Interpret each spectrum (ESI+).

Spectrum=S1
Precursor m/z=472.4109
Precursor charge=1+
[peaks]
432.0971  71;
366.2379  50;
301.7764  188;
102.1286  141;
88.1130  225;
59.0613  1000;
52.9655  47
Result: Tentative formulas, best first: C26H54N3O4+ 0.13. Low-mass fragments fit 102.1286 C6H16N+, 88.1130 C5H14N+, 59.0613 C2H7N2+. RT 204 s. Energy setting: 40.

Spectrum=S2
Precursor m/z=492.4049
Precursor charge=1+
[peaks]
301.7997  31;
102.1283  1000;
88.1132  23;
85.1019  183 [C6H13+];
60.0817  29;
57.0708  27
Result: Tentative composition C30H54NO4+. RT 214 s. Energy setting: 40.

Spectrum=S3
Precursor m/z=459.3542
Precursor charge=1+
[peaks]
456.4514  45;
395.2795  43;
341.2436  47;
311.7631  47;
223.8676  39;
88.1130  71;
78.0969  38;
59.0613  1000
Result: Tentative formulas, best first: C23H47N4O5+ 0.38. Low-mass fragments fit 88.1130 C5H14N+, 59.0613 C2H7N2+. RT 206 s. Energy setting: 40.

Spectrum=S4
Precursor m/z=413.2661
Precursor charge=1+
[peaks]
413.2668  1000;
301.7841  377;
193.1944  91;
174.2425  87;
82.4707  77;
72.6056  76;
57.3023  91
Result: Composition C24H38NaO4+; not identified further. A better scan would help confirm this. RT 221 s. Energy setting: 40.

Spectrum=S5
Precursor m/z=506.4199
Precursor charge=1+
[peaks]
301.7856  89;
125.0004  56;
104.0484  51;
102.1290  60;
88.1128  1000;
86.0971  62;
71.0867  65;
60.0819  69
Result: Tentative formulas, best first: C31H56NO4+ 0.69. The first would be C31H55NO4 as [M+H]+. Assuming C31H56NO4+: peaks explained: 102.1290 C6H16N+, 88.1128 C5H14N+, 86.0971 C5H12N+, 71.0867 C5H11+, 60.0819 C3H10N+. RT 235 s. Energy setting: 40.

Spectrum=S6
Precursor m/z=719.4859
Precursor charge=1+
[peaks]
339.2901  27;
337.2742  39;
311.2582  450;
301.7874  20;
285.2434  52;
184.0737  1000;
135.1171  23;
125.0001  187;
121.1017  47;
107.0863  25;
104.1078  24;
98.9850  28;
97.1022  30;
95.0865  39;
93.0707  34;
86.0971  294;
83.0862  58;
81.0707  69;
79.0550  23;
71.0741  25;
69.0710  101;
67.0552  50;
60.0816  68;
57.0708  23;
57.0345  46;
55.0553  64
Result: Low-mass fragments fit 86.0971 C5H12N+, 83.0862 C6H11+, 81.0707 C6H9+, 60.0816 C3H10N+. RT 232 s. Energy setting: 40.

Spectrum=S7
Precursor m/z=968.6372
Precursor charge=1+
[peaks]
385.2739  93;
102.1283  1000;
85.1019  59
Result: Low-mass fragments fit 102.1283 C6H16N+, 85.1019 C6H13+. RT 223 s. Energy setting: 40.

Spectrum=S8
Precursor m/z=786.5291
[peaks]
361.2741  71;
311.2586  120;
309.2421  22;
184.0737  1000 [C5H15NO4P+];
125.0002  183 [C2H6O4P+];
104.1077  20;
98.9850  29;
95.0863  31;
93.0708  26;
86.0973  298 [C5H12N+];
81.0707  33;
79.0551  35;
71.0740  26;
69.0708  32;
67.0551  50 [C5H7+];
60.0816  63 [C3H10N+];
57.0344  20;
55.0552  31
Result: Probably PC 34:4;O2, C42H76NO10P, as [M+H]+. The spectrum may be mixed. RT 235 s. Energy setting: 40.

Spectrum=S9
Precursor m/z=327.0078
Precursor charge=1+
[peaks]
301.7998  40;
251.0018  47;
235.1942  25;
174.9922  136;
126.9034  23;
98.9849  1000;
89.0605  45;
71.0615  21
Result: Composition C9H19Cl3O4P+; not identified further. RT 205 s. Energy setting: 40.

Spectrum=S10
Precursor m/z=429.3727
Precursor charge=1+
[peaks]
301.8014  92;
165.0913  1000 [C10H13O2+];
137.0969  90 [C9H13O+];
59.0612  83
Result: Tentative composition C29H49O2+. RT 220 s. Energy setting: 40.

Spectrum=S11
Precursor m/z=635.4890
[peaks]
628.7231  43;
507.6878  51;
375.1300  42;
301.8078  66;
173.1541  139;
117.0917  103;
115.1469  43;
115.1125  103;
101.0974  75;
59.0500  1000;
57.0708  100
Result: Tentative formulas, best first: C38H67O7+ 0.50. The first would be C38H66O7 as [M+H]+. Assuming C38H67O7+: assigned ions: 173.1541 C10H21O2+, 117.0917 C6H13O2+, 115.1125 C7H15O+, 101.0974 C6H13O+, 59.0500 C3H7O+, 57.0708 C4H9+. RT 209 s. Energy setting: 40.

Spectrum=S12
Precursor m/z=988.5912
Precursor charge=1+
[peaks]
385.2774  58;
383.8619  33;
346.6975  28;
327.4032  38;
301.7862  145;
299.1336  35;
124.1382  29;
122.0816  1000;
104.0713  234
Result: Low-mass fragments fit 122.0816 C4H12NO3+, 104.0713 C4H10NO2+. RT 224 s. Energy setting: 40.

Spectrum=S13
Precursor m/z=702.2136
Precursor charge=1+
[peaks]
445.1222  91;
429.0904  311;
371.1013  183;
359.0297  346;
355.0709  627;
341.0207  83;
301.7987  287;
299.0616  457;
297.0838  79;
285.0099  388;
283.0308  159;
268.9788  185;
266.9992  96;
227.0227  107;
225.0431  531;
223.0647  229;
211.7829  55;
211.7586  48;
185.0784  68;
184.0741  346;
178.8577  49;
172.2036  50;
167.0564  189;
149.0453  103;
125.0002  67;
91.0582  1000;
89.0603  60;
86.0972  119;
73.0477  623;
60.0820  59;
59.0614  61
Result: Likely siloxane background ion. RT 226 s. Energy setting: 40.

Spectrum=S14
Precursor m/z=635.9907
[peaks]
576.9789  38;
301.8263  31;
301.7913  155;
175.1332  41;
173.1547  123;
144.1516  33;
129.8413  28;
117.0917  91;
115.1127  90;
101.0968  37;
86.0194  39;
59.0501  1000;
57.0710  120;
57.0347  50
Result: Low-mass fragments fit 173.1547 C10H21O2+, 117.0917 C6H13O2+, 115.1127 C7H15O+, 59.0501 C3H7O+. RT 210 s. Energy setting: 40.

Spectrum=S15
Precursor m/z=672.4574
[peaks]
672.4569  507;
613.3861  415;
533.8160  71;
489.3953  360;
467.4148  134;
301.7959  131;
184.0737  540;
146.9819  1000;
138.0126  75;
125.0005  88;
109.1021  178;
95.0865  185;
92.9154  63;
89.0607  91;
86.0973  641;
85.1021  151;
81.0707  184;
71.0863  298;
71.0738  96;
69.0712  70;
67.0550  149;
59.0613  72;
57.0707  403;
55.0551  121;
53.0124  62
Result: Losses from the precursor: C3H9N to 613.3861. Low-mass fragments fit 109.1021 C8H13+, 95.0865 C7H11+, 89.0607 C4H9O2+, 86.0973 C5H12N+, 85.1021 C6H13+, 81.0707 C6H9+, 71.0863 C5H11+, 67.0550 C5H7+, 57.0707 C4H9+, 55.0551 C4H7+. RT 229 s. Energy setting: 40.

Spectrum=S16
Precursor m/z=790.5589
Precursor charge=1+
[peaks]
301.7846  65;
184.0737  1000 [C5H15NO4P+];
125.0002  179 [C2H6O4P+];
98.9850  21;
86.0972  274 [C5H12N+];
71.0742  37;
60.0818  66 [C3H10N+]
Result: Tentatively the lipid PC 34:2;O2 (C42H80NO10P, [M+H]+). RT 224 s. Energy setting: 40.

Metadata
Source: Homo sapiens
Mass spectrometer: Thermo Q Exactive HF hybrid Orbitrap
Material: A549 cells
Strain: A549
Treatment: mock infection (DMEM only)
Time: 4 days
Title: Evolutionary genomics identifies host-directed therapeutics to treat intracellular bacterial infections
